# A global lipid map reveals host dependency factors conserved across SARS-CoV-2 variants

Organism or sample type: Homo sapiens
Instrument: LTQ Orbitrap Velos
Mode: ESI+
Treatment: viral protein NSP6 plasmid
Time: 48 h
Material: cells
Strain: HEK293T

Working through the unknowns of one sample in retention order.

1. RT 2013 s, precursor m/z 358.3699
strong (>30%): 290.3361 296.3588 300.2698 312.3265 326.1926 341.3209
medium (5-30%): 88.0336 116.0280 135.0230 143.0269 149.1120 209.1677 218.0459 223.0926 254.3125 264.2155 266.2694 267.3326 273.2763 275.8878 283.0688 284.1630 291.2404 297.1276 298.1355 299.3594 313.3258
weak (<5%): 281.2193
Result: Best ion formula, uncertain: C22H48NO2+.

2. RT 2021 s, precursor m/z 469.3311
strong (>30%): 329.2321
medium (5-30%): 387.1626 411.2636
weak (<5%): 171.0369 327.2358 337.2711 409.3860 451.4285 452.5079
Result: Best ion formula, uncertain: C28H46NaO4+. A better scan would help confirm this. Some main peaks are unassigned, so the spectrum may be mixed.

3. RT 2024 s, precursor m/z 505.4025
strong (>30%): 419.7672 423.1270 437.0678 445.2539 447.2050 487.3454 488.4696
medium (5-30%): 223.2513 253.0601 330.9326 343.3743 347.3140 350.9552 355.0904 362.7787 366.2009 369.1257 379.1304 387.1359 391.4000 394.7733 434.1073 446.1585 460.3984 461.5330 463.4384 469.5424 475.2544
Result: Best ion formula, uncertain: C30H53N2O4+. A better scan would help confirm this. Some main peaks are unassigned, so the spectrum may be mixed.

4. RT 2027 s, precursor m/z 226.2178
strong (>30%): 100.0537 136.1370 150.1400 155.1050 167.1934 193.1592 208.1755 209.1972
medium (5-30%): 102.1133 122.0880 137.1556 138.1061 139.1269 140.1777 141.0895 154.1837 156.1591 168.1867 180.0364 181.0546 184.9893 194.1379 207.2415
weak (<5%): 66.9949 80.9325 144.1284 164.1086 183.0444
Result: Best ion formula, uncertain: C14H28NO+. A better scan would help confirm this. Some main peaks are unassigned, so the spectrum may be mixed.

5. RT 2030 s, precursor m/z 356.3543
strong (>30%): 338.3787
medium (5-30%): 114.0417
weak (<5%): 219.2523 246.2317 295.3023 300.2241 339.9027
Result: Composition C22H46NO2+; not identified further. Some main peaks are unassigned, so the spectrum may be mixed.

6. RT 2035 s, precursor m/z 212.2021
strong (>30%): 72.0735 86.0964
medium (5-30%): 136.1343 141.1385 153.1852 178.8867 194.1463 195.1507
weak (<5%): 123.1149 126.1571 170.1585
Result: Best ion formula, uncertain: C13H26NO+. Some main peaks are unassigned, so the spectrum may be mixed.

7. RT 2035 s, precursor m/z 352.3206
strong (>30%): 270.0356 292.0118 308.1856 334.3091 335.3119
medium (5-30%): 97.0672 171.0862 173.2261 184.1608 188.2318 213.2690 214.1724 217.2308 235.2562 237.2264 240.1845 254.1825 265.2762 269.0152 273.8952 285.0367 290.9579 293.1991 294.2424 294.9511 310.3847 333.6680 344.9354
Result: Best ion formula, uncertain: C20H43NNaO2+. Another ion of the same compound would help confirm this. Some main peaks are unassigned, so the spectrum may be mixed.

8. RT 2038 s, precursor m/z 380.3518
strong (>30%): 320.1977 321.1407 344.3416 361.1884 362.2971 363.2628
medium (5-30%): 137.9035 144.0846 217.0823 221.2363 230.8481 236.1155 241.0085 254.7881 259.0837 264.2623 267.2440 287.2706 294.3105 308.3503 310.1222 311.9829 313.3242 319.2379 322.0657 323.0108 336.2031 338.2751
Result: Best ion formula, uncertain: C22H47NNaO2+. Another ion of the same compound would help confirm this. Some main peaks are unassigned, so the spectrum may be mixed.

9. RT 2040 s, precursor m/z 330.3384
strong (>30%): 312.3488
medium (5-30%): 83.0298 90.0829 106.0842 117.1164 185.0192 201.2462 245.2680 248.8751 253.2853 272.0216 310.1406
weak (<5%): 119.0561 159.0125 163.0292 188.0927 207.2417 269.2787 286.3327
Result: Best ion formula, uncertain: C20H44NO2+. Some main peaks are unassigned, so the spectrum may be mixed.
